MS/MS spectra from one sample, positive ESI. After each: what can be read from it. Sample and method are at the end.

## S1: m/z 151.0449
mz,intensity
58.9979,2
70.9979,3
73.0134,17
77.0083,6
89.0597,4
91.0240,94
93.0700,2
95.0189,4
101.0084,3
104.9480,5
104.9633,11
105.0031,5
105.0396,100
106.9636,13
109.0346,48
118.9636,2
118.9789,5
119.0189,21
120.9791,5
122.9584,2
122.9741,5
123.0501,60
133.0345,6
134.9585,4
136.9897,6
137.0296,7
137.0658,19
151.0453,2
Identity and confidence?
Precursor loses CO to 123.0501, C2H2O to 109.0346, CH2O2 to 105.0396, C2H4O2 to 91.0240. No confident formula. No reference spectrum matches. RT 24.2 min.

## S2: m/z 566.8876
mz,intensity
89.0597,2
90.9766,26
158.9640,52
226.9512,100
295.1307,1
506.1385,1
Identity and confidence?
Reads as inorganic or metal-containing ion. Estimated probability 0.80. RT 23.9 min.

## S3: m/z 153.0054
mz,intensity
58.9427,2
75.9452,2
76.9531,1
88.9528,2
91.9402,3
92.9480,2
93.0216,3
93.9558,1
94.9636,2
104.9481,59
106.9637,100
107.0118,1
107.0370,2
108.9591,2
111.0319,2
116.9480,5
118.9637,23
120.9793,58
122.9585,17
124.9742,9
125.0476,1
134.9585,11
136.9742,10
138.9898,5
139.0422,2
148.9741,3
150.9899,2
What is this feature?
Reads as inorganic or metal-containing ion. Estimated probability 0.80. RT 24.3 min.

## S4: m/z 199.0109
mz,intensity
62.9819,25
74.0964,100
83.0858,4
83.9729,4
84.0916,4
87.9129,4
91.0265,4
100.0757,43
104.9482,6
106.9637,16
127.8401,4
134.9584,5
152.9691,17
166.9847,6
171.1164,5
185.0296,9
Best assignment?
Reads as inorganic or metal-containing ion. Estimated probability 0.80. RT 24.1 min.

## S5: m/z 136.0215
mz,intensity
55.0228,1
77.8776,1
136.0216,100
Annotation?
The ion is C7H6NS+. This scan alone may not settle the call. RT 23.9 min.

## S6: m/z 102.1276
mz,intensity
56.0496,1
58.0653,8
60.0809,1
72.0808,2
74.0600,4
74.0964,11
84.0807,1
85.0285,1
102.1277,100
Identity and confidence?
Likely Triethylamine, CCN(CC)CC (C6H15N, [M+H]+). Estimated probability 0.76. RT 24.0 min.
Peak assignments: 102.1277: C6H16N+ (precursor) | 74.0964: C4H12N+ (loss of C2H4) | 72.0808: C4H10N+ (loss of C2H6) | 60.0809: C3H10N+ (loss of C3H6) | 58.0653: C3H8N+ (loss of C3H8)
Structure candidates for C6H15N [M+H]+, most likely first: Triethylamine, CCN(CC)CC 0.76 | not listed 0.24

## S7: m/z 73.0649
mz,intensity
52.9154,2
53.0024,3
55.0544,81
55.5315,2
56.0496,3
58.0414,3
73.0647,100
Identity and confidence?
Likely formula C4H8O ([M+H]+, ion C4H9O+). Estimated probability 0.94. RT 24.2 min.
Peak assignments: 73.0647: C4H9O+ (precursor) | 55.0544: C4H7+ (loss of H2O)
Structure candidates for C4H8O [M+H]+, most likely first: Butanone, CCC(C)=O 0.47 | 2-methylpropanal, CC(C)C=O 0.11 | not listed 0.42

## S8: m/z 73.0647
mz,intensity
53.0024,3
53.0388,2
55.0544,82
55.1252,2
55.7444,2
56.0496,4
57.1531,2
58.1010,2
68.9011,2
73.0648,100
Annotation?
Likely formula C4H8O ([M+H]+, ion C4H9O+). Estimated probability 0.97. RT 24.0 min.
Peak assignments: 73.0648: C4H9O+ (precursor) | 55.0544: C4H7+ (loss of H2O)
Structure candidates for C4H8O [M+H]+, most likely first: Butanone, CCC(C)=O 0.31 | 2-methylpropanal, CC(C)C=O 0.13 | Tetrahydrofuran, C1CCOC1 0.07 | 3-Buten-1-ol, C=CCCO 0.06 | Cyclobutanol, OC1CCC1 0.03 | not listed 0.40

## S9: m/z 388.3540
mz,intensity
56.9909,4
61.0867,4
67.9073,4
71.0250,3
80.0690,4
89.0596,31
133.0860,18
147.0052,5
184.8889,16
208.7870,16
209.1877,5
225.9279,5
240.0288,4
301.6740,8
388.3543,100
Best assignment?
By mass alone: 133.0860 C6H13O3+, 89.0596 C4H9O2+. No confident formula. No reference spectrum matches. RT 24.0 min.

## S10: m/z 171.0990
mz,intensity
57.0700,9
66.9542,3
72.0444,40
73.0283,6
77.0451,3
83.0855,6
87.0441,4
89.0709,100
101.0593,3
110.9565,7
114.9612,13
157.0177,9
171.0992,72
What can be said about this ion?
By mass alone: 57.0700 C4H9+. No confident formula. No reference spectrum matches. RT 24.1 min.

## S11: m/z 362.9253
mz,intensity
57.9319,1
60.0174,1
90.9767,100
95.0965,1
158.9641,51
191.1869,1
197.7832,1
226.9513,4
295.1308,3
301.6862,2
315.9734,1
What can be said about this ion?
Probably not a sample metabolite as such: salt cluster ion, C5H5O10Na6+. Estimated probability 0.94. RT 23.9 min.

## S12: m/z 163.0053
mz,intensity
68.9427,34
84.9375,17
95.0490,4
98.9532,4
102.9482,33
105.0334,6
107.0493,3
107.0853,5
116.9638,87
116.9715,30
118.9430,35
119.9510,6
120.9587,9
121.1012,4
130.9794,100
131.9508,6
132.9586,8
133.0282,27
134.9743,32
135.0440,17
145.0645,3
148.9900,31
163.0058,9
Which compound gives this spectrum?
Reads as inorganic or metal-containing ion. Estimated probability 0.80. RT 24.2 min.

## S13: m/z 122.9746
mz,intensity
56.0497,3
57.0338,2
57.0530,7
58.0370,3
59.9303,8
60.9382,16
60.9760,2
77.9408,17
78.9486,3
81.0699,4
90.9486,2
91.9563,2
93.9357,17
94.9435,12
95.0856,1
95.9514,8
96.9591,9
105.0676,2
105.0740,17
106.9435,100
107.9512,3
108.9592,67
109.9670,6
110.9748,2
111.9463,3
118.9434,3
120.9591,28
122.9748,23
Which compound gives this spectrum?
Reads as inorganic or metal-containing ion. Estimated probability 0.80. RT 24.2 min.

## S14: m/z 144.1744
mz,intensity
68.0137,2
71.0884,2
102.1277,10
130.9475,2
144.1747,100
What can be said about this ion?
[M+H]+ of C9H21N; best candidate, uncertain: Tripropylamine, CCCN(CCC)CCC. Estimated probability 0.60. RT 23.9 min.
Peak assignments: 144.1747: C9H22N+ (precursor) | 102.1277: C6H16N+ (loss of C3H6)
Structure candidates for C9H21N [M+H]+, most likely first: Tripropylamine, CCCN(CCC)CCC 0.60 | N,3-dimethyl-N-propan-2-ylbutan-1-amine, CC(C)CCN(C)C(C)C 0.03 | not listed 0.37

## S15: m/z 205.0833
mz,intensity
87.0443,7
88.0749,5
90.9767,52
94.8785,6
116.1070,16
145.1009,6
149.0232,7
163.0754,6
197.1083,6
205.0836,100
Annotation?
By mass alone: 116.1070 C6H14NO+, 88.0749 C4H10NO+, 87.0443 C4H7O2+. No confident formula. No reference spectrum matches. RT 24.1 min.

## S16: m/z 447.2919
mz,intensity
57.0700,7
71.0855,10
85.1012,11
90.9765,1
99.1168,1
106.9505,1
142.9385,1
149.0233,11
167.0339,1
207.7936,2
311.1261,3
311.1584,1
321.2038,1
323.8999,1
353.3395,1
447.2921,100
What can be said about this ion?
By mass alone: 99.1168 C7H15+, 85.1012 C6H13+, 71.0855 C5H11+, 57.0700 C4H9+. Tentative formulas, best first: C21H44NaO8+ 0.19. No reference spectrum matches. RT 24.0 min.

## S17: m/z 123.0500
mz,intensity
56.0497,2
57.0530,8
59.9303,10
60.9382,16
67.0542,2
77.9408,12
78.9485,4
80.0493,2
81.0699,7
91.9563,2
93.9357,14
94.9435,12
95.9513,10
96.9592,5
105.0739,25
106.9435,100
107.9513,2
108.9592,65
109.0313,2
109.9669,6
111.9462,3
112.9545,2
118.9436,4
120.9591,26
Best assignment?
Reads as inorganic or metal-containing ion. Estimated probability 0.80. RT 24.2 min.

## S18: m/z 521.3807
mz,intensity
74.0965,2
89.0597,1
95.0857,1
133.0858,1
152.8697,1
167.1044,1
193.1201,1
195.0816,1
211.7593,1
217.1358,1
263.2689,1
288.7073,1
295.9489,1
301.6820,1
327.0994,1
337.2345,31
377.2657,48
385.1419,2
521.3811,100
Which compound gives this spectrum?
Likely formula C29H54O6 ([M+Na]+, ion C29H54NaO6+). Class: Fatty Acyls. Estimated probability 0.98. RT 23.9 min.
Peak assignments: 521.3811: C29H54NaO6+ (precursor) | 377.2657: C21H38NaO4+ | 337.2345: C18H34NaO4+

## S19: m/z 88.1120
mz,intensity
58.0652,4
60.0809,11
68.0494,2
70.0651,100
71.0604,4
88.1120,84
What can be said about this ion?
Likely formula C5H13N ([M+H]+, ion C5H14N+). RT 24.0 min.

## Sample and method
Instrument: Q Exactive HF
Preparation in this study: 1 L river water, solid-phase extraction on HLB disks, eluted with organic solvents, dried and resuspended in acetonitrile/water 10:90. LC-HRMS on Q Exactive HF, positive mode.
Setting: river, Luxembourg monitoring
Extract: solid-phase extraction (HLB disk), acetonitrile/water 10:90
Method: LC-HRMS Q Exactive HF, positive mode
Material: river surface water
Title: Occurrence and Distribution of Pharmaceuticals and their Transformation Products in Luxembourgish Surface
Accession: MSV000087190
